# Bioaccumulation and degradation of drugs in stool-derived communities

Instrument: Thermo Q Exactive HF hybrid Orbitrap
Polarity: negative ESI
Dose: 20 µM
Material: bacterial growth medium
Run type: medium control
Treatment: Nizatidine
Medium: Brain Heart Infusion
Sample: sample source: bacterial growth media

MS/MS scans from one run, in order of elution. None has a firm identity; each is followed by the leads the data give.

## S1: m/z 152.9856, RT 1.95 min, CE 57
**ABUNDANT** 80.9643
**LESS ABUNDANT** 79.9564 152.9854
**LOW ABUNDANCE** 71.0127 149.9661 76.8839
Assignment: Tentatively 3-Sulfopropanoic acid, O=C(O)CCS(=O)(=O)O (C3H6O5S, [M-H]-). Likely class: Organic sulfonic acids and derivatives.
Structure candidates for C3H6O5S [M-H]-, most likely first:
3-Sulfopropanoic acid, O=C(O)CCS(=O)(=O)O: 0.58
3-hydroxy-2-oxopropane-1-sulfonic acid, O=C(CO)CS(=O)(=O)O: 0.05
not listed: 0.37
Peaks:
71.0127 C3H3O2- (H2O3S lost)
80.9643 HO3S- (C3H4O2 lost)
152.9854 C3H5O5S- precursor

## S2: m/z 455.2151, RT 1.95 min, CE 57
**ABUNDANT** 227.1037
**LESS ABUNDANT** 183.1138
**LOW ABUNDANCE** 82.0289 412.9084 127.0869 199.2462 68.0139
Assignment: Ion formula probably C20H31N4O8-.
Peaks:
68.0139 C3H2NO-
82.0289 C4H4NO-
127.0869 C6H11N2O-
183.1138 C9H15N2O2-
227.1037 C10H15N2O4-

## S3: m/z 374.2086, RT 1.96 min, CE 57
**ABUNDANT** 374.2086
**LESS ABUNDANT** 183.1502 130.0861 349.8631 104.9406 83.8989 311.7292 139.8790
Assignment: Tentatively Phe-Pro-Ile, CCC(C)C(NC(=O)C1CCCN1C(=O)C(N)Cc1ccccc1)C(=O)O or a related isomer (C20H29N3O4, [M-H]-).

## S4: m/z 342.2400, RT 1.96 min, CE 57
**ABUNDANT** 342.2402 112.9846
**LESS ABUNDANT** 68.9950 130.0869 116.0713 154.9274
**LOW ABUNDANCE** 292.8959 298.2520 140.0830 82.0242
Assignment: Likely formula C17H33N3O4 ([M-H]-, ion C17H32N3O4-).

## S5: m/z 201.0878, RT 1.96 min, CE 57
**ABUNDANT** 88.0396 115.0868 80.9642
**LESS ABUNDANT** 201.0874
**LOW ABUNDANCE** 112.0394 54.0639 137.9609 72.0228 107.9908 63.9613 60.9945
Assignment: Likely 2-[[(2S)-2-acetamidopropanoyl]amino]propanoic acid, CC(=O)NC(C)C(=O)NC(C)C(=O)O or a close isomer (C8H14N2O4, [M-H]-). Likely class: Carboxylic acids and derivatives.
Structure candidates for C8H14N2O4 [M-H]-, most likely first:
2-[[(2S)-2-acetamidopropanoyl]amino]propanoic acid, CC(=O)NC(C)C(=O)NC(C)C(=O)O: 0.76
not listed: 0.24
Peaks:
88.0396 C3H6NO2-
112.0394 C5H6NO2- (C3H7NO2 lost)
115.0868 C5H11N2O- (C3H2O3 lost)
201.0874 C8H13N2O4- precursor

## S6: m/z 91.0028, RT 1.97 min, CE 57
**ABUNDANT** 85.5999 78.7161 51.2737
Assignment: Reads as inorganic or metal-containing ion. A better scan would help confirm this.

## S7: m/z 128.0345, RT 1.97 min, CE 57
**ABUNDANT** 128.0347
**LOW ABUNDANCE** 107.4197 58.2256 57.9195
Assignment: Ion formula probably C5H6NO3-. A better scan would help confirm this.

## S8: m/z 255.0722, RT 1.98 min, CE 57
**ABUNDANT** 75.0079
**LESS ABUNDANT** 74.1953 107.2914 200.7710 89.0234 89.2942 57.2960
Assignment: Ion formula probably C8H15O9-.
Peaks:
75.0079 C2H3O3-
89.0234 C3H5O3-

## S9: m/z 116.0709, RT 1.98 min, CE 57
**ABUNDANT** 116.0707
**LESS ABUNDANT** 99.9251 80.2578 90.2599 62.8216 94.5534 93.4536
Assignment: The ion is C5H10NO2-. A better scan would help confirm this.

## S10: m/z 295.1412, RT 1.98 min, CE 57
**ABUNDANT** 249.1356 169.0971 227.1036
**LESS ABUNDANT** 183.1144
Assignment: Ion formula probably C13H19N4O4-.
Peaks:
169.0971 C8H13N2O2-
183.1144 C9H15N2O2-
227.1036 C10H15N2O4- (C3H4N2 lost)
249.1356 C12H17N4O2- (CH2O2 lost)

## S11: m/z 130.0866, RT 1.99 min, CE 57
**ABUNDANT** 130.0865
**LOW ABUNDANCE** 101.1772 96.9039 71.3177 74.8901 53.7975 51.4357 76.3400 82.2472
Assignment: The ion is C6H12NO2-. May be an in-source fragment.

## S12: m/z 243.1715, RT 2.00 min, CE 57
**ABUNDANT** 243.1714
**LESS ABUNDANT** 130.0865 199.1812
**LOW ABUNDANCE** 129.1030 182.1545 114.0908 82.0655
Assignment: Likely formula C12H24N2O3 ([M-H]-, ion C12H23N2O3-). Likely class: Carboxylic acids and derivatives.
Structure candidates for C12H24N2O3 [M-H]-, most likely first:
Leucylleucine, CC(C)CC(N)C(=O)NC(CC(C)C)C(=O)O: 0.30
H-Leu-Ile-OH, CCC(C)C(NC(=O)C(N)CC(C)C)C(=O)O: 0.13
H-Ile-Leu-OH, CCC(C)C(N)C(=O)NC(CC(C)C)C(=O)O: 0.05
Isoleucylisoleucine, CCC(C)C(N)C(=O)NC(C(=O)O)C(C)CC: 0.04
not listed: 0.48
Peaks:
82.0655 C5H8N-
114.0908 C6H12NO-
129.1030 C6H13N2O-
130.0865 C6H12NO2-
182.1545 C11H20NO- (CH3NO2 lost)
199.1812 C11H23N2O- (CO2 lost)
243.1714 C12H23N2O3- precursor

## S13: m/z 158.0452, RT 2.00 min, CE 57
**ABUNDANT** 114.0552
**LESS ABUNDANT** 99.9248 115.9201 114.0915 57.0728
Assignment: Likely formula C6H9NO4 ([M-H]-, ion C6H8NO4-).
Peaks:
114.0552 C5H8NO2- (CO2 lost)

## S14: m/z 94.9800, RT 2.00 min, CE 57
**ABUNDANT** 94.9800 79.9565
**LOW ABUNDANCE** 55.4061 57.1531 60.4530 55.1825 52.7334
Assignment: Likely formula CH4O3S ([M-H]-, ion CH3O3S-). A better scan would help confirm this.
Structure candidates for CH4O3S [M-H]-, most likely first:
Methanesulfonic acid, CS(=O)(=O)O: 0.19
methanesulfinoperoxoic acid, CS(=O)OO: 0.05
not listed: 0.76

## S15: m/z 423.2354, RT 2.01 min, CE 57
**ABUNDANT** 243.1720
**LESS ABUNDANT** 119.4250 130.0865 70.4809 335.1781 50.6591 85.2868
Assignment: Ion formula probably C18H35N2O9-. This ion alone may not settle the call.
Peaks:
130.0865 C6H12NO2-
335.1781 C14H27N2O7- (C4H8O2 lost)

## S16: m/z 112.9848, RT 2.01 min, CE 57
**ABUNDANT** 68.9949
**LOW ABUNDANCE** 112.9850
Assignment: Likely Trifluoroacetic acid, O=C(O)C(F)(F)F (C2HF3O2, [M-H]-). Likely class: Carboxylic acids and derivatives. A better scan would help confirm this.
Structure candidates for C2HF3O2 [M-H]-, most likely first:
Trifluoroacetic acid, O=C(O)C(F)(F)F: 0.77
not listed: 0.23
Peaks:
68.9949 CF3- (CO2 lost)
112.9850 C2F3O2- precursor
